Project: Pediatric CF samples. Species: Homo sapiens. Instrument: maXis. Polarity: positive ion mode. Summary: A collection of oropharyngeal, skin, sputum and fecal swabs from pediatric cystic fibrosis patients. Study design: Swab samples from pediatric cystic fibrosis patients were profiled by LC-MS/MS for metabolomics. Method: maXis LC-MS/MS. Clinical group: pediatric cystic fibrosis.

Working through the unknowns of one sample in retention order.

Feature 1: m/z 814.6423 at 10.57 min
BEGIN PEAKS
	[107.0850,7] C8H11+
	[117.0943,14]
	[123.0436,9] C7H7O2+
	[150.1128,8] C6H16NO3+
	[166.1321,9]
	[175.1339,15]
	[194.1272,7]
	[233.1705,13]
	[259.0907,7]
	[260.2454,10]
	[278.2427,12]
	[309.1960,7]
	[323.1113,10] C16H19O7+
	[365.1469,10]
	[399.3642,12]
	[438.2833,7] C24H40NO6+
	[472.3593,7]
	[489.2548,7]
	[499.3429,9]
	[503.2495,8]
	[507.2861,8]
	[533.4459,8]
	[616.5649,10] C40H74NO3+
	[617.5706,9] C37H77O6+
	[634.5747,100] C40H76NO4+
	[635.5825,39]
	[652.5863,38] C40H78NO5+
	[677.4927,8]
	[680.5009,7]
	[737.4963,8]
	[760.5638,8]
	[777.5976,8]
	[811.5899,19]
	[811.6373,23]
	[812.5654,9]
	[812.6105,14]
END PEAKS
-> Likely the lipid HexCer 40:2;O4 (C46H87NO10, [M+H]+). A better scan would help confirm this.

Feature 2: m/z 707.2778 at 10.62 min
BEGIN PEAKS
	[101.0947,4]
	[113.0611,5]
	[143.1096,4]
	[147.1188,6]
	[156.1062,3]
	[175.0887,4]
	[175.1317,5] C9H19O3+
	[226.9570,3]
	[233.1471,4]
	[247.2365,4]
	[297.2632,3]
	[302.9949,4]
	[304.2270,3]
	[320.2236,4]
	[325.2230,3]
	[337.1026,10] C18H18NaO5+
	[338.1133,3]
	[355.2870,3]
	[365.0712,4]
	[365.1372,100] C22H21O5+
	[366.1345,24]
	[375.2938,3]
	[393.1849,3]
	[407.3564,4]
	[431.2206,3]
	[451.3495,3]
	[493.2505,3]
	[521.3782,3]
	[550.8574,4]
	[556.3866,4]
	[703.5057,8]
	[704.5026,10]
	[705.4628,6]
	[705.5192,19]
END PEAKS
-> Ion formula probably C40H44NaO10+. A better scan would help confirm this.

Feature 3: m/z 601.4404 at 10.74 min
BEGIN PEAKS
	[278.1889,3]
	[305.1665,3]
	[315.1552,5] C17H24NaO4+
	[317.1704,100] C17H26NaO4+
	[318.1692,14]
	[319.1846,12]
	[345.2052,5]
	[365.1353,6]
	[389.2489,5]
	[599.4270,7]
	[601.4427,29] precursor
END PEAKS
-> Ion formula probably C35H62NaO6+. Another ion of the same compound would help confirm this.

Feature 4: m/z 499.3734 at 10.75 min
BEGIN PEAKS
	[93.0692,6] C7H9+
	[95.0827,3]
	[99.0427,10]
	[100.0460,4]
	[105.0646,3]
	[106.0569,4]
	[121.0601,3]
	[121.1029,2]
	[133.1020,5]
	[135.1184,3]
	[148.1260,2]
	[151.1072,4]
	[154.9950,2]
	[158.9661,2]
	[176.1154,3]
	[179.1070,4] C11H15O2+
	[215.1027,59] C12H16NaO2+
	[216.1067,11]
	[217.1166,8]
	[233.1185,3]
	[243.1370,10] C16H19O2+
	[243.1750,3]
	[261.1072,2]
	[308.2949,4]
	[343.2226,2]
	[365.1240,2]
	[377.1448,2]
	[377.3054,3] C24H41O3+
	[429.3315,2] C26H46NaO3+ (C4H6O lost)
	[444.3229,2]
	[497.4354,3]
	[499.3756,100] precursor
END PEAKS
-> Ion formula probably C30H52NaO4+.
Candidates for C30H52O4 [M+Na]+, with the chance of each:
  10% Protopanaxatriol, CC(C)=CCCC(C)(O)C1CCC2(C)C1C(O)CC1C3(C)CCC(O)C(C)(C)C3C(O)CC12C
  90% not listed

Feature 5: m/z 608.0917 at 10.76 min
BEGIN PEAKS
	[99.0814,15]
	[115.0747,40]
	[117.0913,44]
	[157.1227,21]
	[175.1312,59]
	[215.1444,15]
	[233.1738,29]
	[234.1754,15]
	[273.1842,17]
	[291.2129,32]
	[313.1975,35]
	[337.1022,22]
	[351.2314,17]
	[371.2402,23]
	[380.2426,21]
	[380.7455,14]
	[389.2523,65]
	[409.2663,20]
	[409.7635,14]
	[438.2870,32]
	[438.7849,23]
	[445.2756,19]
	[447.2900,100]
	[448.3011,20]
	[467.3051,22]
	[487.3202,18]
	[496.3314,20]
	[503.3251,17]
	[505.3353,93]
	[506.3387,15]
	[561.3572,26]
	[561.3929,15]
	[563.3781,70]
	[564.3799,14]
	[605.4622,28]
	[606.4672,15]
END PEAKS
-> Small ions: 157.1227 C9H17O2+, 117.0913 C6H13O2+. No formula scored well. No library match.

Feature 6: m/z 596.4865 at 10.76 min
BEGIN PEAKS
	[107.0882,17]
	[108.0881,9]
	[121.0658,14]
	[125.0979,10]
	[133.0621,12]
	[133.1032,23]
	[135.0803,11] C9H11O+
	[139.0756,15] C8H11O2+
	[139.1074,16]
	[140.1147,8]
	[145.0989,11]
	[149.0983,20]
	[151.0753,20] C9H11O2+
	[151.1109,16] C10H15O+
	[153.0912,42] C9H13O2+
	[165.0860,11]
	[166.1349,8]
	[167.1059,81] C10H15O2+
	[169.0872,17] C12H11N+•
	[177.0877,9]
	[183.0999,33]
	[185.1161,9] C10H17O3+
	[193.0987,9]
	[195.1012,100] C11H15O3+
	[196.1073,18]
	[200.1722,15]
	[226.9456,10]
	[231.1752,9]
	[259.1657,14]
	[277.1766,26]
	[293.1703,9]
	[295.1902,22] C17H27O4+
	[310.3023,10]
	[317.1725,11] C19H25O4+
	[447.2965,9]
	[593.4351,12]
END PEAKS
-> Ion C35H66NO6+, likely [M+NH4]+ of C35H62O6; structure open. A better scan would help confirm this.

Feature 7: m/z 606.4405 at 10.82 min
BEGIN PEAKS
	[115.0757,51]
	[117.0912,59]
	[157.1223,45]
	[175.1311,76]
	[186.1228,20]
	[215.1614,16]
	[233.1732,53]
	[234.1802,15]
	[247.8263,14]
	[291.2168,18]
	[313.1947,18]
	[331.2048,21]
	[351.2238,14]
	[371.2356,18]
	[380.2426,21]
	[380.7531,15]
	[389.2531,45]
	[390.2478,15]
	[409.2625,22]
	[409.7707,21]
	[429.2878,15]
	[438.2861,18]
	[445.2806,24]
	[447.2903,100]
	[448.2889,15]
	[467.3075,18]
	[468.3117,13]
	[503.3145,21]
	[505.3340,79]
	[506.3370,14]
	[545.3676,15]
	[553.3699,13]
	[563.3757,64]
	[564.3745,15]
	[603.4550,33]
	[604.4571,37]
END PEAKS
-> Small ions: 157.1223 C9H17O2+, 117.0912 C6H13O2+, 115.0757 C6H11O2+. No formula scored well. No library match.

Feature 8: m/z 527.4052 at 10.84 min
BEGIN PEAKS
	[145.1008,4]
	[160.1243,5]
	[226.9498,4]
	[243.1352,100] C14H20NaO2+
	[244.1362,17]
	[452.3849,4]
	[525.3561,4]
	[525.4136,6]
	[527.4064,56] precursor
END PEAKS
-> Ion formula probably C32H56NaO4+.
